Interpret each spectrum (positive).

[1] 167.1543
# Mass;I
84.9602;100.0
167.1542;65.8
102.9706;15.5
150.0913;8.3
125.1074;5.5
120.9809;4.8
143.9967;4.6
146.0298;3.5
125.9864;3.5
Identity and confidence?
Best ion formula, uncertain: C10H19N2+. This spectrum alone may not be enough to confirm it. Some main peaks are unassigned, so the spectrum may be mixed. Retention time: 195 s.

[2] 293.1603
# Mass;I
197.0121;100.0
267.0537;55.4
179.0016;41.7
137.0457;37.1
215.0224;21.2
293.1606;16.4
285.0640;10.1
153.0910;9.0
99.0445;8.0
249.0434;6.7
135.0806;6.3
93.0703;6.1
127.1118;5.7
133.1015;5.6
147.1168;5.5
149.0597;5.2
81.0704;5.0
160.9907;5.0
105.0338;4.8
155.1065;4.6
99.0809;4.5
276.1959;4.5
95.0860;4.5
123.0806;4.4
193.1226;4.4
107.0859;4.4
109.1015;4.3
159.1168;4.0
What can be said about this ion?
Best ion formula, uncertain: C14H21N4O3+. This spectrum alone may not be enough to confirm it. Some main peaks are unassigned, so the spectrum may be mixed. Retention time: 190 s.

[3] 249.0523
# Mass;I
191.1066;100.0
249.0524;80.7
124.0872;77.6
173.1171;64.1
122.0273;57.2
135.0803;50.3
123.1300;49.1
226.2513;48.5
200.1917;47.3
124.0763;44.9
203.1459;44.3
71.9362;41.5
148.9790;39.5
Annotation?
Ion formula C14H10NaO3+; adduct and structure open. A better scan would help confirm this. Some main peaks are unassigned, so the spectrum may be mixed. Retention time: 192 s.

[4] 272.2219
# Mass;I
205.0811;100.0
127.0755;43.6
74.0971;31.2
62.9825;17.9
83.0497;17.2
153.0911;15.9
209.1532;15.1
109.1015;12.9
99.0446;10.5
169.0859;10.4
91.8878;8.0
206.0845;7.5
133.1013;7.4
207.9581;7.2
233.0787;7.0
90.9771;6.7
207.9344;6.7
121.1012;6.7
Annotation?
Assigned ions: 209.1532 C13H21O2+, 133.1013 C10H13+, 127.0755 C7H11O2+, 109.1015 C8H13+, 99.0446 C5H7O2+, 83.0497 C5H7O+. Best ion formula, uncertain: C15H30NO3+. Some main peaks are unassigned, so the spectrum may be mixed. Retention time: 195 s.

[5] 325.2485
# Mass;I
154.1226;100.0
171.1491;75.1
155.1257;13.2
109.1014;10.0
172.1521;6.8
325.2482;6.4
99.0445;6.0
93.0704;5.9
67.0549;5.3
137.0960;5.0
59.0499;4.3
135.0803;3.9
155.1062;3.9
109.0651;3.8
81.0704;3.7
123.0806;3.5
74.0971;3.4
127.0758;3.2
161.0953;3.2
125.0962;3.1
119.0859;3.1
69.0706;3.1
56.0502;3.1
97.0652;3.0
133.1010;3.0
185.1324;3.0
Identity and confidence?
C18H33N2O3+; most likely C18H32N2O3 as [M+H]+. No structure assigned. Estimated probability 0.79. Retention time: 196 s.

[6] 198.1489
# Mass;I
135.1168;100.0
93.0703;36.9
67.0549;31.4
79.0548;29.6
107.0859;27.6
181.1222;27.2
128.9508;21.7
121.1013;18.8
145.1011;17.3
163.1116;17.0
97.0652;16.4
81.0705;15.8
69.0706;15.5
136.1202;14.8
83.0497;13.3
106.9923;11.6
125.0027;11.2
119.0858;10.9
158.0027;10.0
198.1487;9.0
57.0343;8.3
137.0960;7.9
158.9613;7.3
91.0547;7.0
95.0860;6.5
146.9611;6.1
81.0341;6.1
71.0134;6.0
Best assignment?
Neutral losses: NH3 to 181.1222, H2O + NH3 to 163.1116, C3H9NO2 to 107.0859. Best ion formula, uncertain: C11H20NO2+. Estimated probability 0.88. Retention time: 195 s.

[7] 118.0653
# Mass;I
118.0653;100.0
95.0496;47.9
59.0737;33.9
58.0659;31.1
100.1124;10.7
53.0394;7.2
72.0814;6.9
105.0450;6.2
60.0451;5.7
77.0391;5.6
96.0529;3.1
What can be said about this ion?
Main product ions: 77.0391 C6H5+, 53.0394 C4H5+. Ion formula C8H8N+; adduct and structure open. Retention time: 192 s.

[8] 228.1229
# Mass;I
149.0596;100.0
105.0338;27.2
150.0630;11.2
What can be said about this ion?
[M+NH4]+ of C11H14O4, probably 2-(2-Hydroxyethoxy)ethyl benzoate, O=C(OCCOCCO)c1ccccc1. Likely class: Benzene and substituted derivatives. Estimated probability 0.82. Retention time: 192 s.
Ranked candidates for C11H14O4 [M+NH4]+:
82% 2-(2-Hydroxyethoxy)ethyl benzoate, O=C(OCCOCCO)c1ccccc1
18% none of these

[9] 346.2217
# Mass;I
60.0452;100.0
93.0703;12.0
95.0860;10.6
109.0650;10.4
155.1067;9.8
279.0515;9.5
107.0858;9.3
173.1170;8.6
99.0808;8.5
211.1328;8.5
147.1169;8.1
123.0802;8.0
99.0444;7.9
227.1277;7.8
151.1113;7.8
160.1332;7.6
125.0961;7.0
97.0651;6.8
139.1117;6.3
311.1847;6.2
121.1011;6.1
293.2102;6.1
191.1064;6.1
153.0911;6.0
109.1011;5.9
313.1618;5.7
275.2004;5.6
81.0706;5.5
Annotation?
C17H32NO6+; most likely C17H31NO6 as [M+H]+. No structure assigned. A better scan would help confirm this. Estimated probability 0.74. Retention time: 199 s.
Ranked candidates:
23% O=C(O)CCCCCCCCCCCCC(=O)NC(CO)C(=O)O as [M+H]+
3% Cyclohexane-1,2-dicarboxylic mono carboxyisooctyl ester, CC(CCCOC(=O)C1CCCCC1C(=O)O)CCCC(=O)O as [M+NH4]+
74% none of these

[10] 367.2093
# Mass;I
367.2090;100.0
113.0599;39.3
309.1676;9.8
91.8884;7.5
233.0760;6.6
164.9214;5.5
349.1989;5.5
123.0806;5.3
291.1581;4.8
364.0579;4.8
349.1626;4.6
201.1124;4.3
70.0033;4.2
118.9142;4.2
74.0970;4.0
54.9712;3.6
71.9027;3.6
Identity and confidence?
Neutral losses: H2O to 349.1989. Best ion formula, uncertain: C18H32NaO6+. A better scan would help confirm this. Estimated probability 0.74. Retention time: 188 s.

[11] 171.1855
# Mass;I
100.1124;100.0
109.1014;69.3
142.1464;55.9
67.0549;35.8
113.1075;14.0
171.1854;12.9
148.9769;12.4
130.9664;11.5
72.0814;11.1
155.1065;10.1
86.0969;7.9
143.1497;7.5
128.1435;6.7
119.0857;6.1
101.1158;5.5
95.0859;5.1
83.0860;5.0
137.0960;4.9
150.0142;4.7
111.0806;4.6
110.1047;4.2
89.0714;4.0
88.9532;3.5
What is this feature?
C10H23N2+; most likely C10H22N2 as [M+H]+. No structure assigned. Estimated probability 0.85. Retention time: 199 s.

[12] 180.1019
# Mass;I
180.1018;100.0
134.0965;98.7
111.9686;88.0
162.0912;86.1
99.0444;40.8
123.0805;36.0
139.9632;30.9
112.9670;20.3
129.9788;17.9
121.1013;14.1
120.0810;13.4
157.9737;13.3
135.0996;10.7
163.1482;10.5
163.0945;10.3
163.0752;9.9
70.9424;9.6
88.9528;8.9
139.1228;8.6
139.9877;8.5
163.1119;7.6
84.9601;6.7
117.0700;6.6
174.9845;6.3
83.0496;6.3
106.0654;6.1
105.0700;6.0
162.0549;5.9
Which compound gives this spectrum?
Neutral losses: NH3 to 163.0752, H2O to 162.0912, CH2O2 to 134.0965, C2H4O2 to 120.0810. Best ion formula, uncertain: C10H14NO2+. A better scan would help confirm this. Estimated probability 0.85. Retention time: 198 s.

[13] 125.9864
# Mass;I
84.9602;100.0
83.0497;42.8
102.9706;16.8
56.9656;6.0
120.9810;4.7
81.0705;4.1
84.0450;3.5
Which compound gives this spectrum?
Reads as inorganic or metal-containing ion. A better scan would help confirm this. Estimated probability 0.78. Retention time: 198 s.

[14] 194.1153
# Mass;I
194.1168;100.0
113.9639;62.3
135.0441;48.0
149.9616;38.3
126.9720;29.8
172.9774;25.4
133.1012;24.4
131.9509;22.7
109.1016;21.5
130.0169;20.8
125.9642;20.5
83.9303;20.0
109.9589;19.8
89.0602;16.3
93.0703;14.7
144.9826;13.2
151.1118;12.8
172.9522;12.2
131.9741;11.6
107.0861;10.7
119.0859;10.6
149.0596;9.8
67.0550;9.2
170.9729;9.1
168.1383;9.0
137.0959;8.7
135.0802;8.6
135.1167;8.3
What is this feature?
Reads as inorganic or metal-containing ion. A better scan would help confirm this. Estimated probability 0.78. Retention time: 188 s.

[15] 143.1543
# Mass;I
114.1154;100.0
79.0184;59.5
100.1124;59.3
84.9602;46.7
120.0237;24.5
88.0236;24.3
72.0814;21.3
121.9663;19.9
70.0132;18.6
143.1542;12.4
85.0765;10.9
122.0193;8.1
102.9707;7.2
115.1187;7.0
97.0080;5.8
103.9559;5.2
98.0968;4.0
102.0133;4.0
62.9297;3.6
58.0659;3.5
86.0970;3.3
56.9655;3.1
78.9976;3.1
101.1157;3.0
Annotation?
C8H19N2+; most likely C8H18N2 as [M+H]+. No structure assigned. Retention time: 186 s.

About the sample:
Species: Homo sapiens
Acquired on: Q Exactive
Study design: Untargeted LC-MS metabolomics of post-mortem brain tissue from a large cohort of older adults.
Sample metadata: material: brain tissue
Study: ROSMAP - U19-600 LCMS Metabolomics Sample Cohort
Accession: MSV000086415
